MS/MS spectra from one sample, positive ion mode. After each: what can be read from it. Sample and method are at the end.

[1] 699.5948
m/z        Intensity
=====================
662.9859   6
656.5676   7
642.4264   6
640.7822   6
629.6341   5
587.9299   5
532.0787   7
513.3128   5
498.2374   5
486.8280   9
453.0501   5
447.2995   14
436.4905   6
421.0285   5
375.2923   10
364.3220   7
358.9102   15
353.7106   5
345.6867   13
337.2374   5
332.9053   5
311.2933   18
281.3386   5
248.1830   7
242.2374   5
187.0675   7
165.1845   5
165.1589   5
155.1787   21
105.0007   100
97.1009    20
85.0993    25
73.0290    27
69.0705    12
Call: Unknown. Elutes at 8.9 min.

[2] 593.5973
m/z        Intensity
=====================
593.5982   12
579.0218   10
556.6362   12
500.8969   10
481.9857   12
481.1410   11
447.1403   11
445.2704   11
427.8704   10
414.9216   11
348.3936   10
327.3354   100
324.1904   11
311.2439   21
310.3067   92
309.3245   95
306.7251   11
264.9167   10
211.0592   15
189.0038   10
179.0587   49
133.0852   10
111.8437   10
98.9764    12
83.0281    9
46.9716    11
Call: C38H77N2O2+; most likely C38H76N2O2 as [M+H]+. No structure assigned. Elutes at 8.0 min.

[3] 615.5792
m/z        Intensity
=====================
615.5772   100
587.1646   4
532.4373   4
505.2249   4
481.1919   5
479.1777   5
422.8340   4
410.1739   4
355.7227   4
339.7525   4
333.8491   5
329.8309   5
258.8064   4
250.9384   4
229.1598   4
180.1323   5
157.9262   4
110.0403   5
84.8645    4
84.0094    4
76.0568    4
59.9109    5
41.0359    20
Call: Ion formula probably C38H76N2NaO2+. Another ion of the same compound would help confirm this. Elutes at 8.5 min.

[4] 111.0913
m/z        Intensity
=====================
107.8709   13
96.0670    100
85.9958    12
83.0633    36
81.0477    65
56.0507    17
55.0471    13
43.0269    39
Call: Ion formula C6H11N2+; adduct and structure open. Some main peaks are unassigned, so the spectrum may be mixed. Elutes at 9.8 min.

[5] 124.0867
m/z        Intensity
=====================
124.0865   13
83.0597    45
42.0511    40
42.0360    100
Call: Ion formula probably C6H10N3+. Some main peaks are unassigned, so the spectrum may be mixed. Elutes at 8.9 min.

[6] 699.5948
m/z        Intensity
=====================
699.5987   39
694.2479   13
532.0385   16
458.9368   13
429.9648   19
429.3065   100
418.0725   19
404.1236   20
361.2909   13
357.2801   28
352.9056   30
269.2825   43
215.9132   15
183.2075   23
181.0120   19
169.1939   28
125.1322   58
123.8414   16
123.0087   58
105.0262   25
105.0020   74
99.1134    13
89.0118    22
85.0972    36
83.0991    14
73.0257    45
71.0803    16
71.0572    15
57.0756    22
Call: Unassigned. Elutes at 8.8 min.

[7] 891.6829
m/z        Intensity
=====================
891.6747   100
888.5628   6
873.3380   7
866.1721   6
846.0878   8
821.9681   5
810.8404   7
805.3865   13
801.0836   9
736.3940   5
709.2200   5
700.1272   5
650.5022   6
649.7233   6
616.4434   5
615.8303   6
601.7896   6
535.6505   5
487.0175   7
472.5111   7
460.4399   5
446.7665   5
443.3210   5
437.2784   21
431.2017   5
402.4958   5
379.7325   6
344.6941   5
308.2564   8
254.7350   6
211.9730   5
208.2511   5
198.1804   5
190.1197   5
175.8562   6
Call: Ion formula C55H96KO6+; adduct and structure open. Another ion of the same compound would help confirm this. Elutes at 9.9 min.

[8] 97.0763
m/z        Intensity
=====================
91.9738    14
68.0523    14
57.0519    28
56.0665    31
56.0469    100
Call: Ion formula probably C5H9N2+. Some main peaks are unassigned, so the spectrum may be mixed. Elutes at 8.3 min.

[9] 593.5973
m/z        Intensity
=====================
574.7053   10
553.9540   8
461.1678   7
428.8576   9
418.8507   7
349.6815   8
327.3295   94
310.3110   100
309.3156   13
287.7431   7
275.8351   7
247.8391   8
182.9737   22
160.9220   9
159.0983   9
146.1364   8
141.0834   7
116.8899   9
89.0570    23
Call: C38H77N2O2+; most likely C38H76N2O2 as [M+H]+. No structure assigned. Some main peaks are unassigned, so the spectrum may be mixed. Elutes at 8.3 min.

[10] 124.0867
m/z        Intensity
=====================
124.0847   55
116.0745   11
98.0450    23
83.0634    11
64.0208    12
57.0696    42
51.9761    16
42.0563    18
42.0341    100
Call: Candidate ion formulas, none certain: C6H10N3+ 0.21. Elutes at 9.8 min.

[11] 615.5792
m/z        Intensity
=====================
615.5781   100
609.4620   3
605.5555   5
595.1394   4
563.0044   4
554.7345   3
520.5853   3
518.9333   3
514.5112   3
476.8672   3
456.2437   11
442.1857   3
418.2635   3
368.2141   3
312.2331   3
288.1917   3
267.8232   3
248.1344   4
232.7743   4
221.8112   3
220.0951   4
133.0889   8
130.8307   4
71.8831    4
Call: Ion formula probably C38H76N2NaO2+. Another ion of the same compound would help confirm this. Elutes at 8.0 min.

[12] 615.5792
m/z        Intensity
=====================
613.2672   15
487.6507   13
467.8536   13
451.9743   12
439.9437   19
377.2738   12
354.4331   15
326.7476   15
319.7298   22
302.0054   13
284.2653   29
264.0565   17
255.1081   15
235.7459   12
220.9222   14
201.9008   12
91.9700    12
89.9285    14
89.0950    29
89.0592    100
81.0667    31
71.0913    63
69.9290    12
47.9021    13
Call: Ion formula probably C38H76N2NaO2+. Another ion of the same compound would help confirm this. Elutes at 8.2 min.

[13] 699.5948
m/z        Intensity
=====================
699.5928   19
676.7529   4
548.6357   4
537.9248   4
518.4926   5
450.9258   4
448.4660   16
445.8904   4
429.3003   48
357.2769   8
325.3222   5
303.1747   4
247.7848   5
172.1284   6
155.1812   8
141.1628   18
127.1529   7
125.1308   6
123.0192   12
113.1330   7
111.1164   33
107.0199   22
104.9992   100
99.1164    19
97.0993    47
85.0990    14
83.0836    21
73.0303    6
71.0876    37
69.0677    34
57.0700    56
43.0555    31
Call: Ion formula probably C42H83O5S+. A better scan would help confirm this. Elutes at 8.6 min.
Possible structures for C42H82O5S [M+H]+ (probability): octadecyl 3-(3-octadecoxy-3-oxopropyl)sulfinylpropanoate, CCCCCCCCCCCCCCCCCCOC(=O)CCS(=O)CCC(=O)OCCCCCCCCCCCCCCCCCC, p=17%; other, p=83%
Peak formulas, by exact mass: 57.0700 C4H9+; 99.1164 C7H15+; 104.9992 C3H5O2S+; 111.1164 C8H15+; 141.1628 C10H21+; 357.2769 C24H37O2+; 429.3003 C24H45O4S+; 699.5928 C42H83O5S+ (precursor)

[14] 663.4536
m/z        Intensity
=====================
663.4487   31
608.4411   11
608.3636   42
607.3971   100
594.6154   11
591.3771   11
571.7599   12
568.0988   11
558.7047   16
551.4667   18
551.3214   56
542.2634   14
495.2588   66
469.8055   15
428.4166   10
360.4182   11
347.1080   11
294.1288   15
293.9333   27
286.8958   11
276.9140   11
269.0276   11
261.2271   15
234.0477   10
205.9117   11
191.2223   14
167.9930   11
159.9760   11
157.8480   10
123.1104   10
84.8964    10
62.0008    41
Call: Ion formula probably C42H64O4P+. Some main peaks are unassigned, so the spectrum may be mixed. Elutes at 9.3 min.

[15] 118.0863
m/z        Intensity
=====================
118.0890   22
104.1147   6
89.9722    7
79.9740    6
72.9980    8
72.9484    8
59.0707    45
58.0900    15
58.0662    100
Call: Ion formula C5H12NO2+; adduct and structure open. Elutes at 10.0 min.

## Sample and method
Study design: Urine metabolomics of patients with minimal change disease and focal segmental glomerulosclerosis compared with healthy controls, to understand glomerular disease pathophysiology. These runs are pooled urine samples per group acquired for MS/MS in positive mode.
Preparation in this study: Urine frozen at -80 C; analysed by Q-TOF LC-MS/MS in positive mode; pooled group samples injected at two volumes.
Sample metadata: run type: pooled QC; method: Q-TOF LC-MS/MS positive mode
Title: Metabolomics Workbench ST000329 - GNPS - Minimal change disease and focal segmental sclerosis in urine
MassIVE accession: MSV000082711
